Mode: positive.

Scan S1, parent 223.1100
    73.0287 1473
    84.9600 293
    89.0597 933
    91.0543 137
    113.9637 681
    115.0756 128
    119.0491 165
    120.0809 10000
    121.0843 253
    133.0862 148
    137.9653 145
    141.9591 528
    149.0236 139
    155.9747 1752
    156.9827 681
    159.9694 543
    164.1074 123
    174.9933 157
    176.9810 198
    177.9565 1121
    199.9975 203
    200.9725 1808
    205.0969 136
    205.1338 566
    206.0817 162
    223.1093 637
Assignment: By mass alone: 89.0597 C4H9O2+, 73.0287 C3H5O2+. Ranked ion formulas (unconfirmed): C8H19N2O3S+, score 0.11. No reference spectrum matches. tR 0.7 min.

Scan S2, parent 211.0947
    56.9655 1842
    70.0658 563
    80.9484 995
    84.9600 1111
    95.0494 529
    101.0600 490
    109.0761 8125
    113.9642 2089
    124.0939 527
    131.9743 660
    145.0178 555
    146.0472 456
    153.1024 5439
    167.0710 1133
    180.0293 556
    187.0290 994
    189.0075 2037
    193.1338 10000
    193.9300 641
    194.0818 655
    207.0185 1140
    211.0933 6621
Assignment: Tentative composition C9H16NaO4+. This ion alone may not settle the call. Much of the strong signal is not assigned to this ion. tR 0.7 min.

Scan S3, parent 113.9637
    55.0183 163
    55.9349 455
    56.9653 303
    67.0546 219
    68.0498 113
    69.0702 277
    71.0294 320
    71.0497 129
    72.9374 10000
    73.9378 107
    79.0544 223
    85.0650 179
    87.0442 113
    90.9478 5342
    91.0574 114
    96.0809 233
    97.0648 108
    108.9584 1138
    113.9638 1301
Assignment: Probably not a sample metabolite as such: iron adduct ion, FeC2H4NO+. tR 0.7 min.

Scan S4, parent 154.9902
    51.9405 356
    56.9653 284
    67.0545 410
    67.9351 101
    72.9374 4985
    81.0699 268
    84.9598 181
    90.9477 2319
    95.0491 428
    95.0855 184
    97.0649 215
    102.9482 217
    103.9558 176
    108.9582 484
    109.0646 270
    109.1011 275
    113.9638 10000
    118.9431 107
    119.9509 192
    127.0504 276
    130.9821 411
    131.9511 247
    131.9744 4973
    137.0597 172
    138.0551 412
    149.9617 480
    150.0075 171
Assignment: Likely inorganic or metal-containing ion. tR 0.7 min.

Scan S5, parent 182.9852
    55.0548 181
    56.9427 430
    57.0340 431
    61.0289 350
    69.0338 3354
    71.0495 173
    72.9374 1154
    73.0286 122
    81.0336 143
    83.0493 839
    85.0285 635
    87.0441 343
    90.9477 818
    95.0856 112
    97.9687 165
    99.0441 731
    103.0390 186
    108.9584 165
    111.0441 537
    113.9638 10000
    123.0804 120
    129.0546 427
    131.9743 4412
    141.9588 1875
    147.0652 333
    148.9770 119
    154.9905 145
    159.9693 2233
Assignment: Likely inorganic or metal-containing ion. tR 0.7 min.

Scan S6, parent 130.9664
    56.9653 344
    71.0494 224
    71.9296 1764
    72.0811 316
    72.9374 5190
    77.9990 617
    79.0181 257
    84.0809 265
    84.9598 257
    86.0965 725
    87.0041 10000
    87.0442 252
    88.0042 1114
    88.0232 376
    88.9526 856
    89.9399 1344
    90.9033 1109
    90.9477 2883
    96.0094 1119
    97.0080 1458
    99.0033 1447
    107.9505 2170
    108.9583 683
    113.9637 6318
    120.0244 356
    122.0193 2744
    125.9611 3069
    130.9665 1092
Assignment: Probably not a sample metabolite as such: iron adduct ion, FeC2H5NO2+. tR 0.7 min.

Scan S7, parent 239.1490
    73.0288 289
    84.9600 1012
    89.0598 10000 C4H9O2+
    107.0702 257
    133.0860 4341 C6H13O3+
    195.1229 1072 C8H19O5+ (loss of C2H4O)
    221.1302 270
    234.9619 259
    239.1454 983
Assignment: Likely pentaethylene glycol, OCCOCCOCCOCCOCCO or a close isomer (C10H22O6, [M+H]+). Likely class: Organooxygen compounds. tR 0.7 min.
Ranked candidates for C10H22O6 [M+H]+: 43% pentaethylene glycol, OCCOCCOCCOCCOCCO; 57% none of these

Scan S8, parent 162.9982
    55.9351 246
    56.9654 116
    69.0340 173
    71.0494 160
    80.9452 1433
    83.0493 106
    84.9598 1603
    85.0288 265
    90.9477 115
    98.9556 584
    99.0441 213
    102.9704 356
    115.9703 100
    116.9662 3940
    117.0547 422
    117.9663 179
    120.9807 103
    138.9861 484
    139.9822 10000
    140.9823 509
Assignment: Likely inorganic or metal-containing ion. This scan alone may not settle the call. tR 0.7 min.

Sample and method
Source given for the study: environmental samples
Mass spectrometer: Q Exactive
Preparation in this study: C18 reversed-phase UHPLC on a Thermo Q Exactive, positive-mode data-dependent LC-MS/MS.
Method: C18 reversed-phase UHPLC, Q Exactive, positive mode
Title: EMP 500 Metabolomics
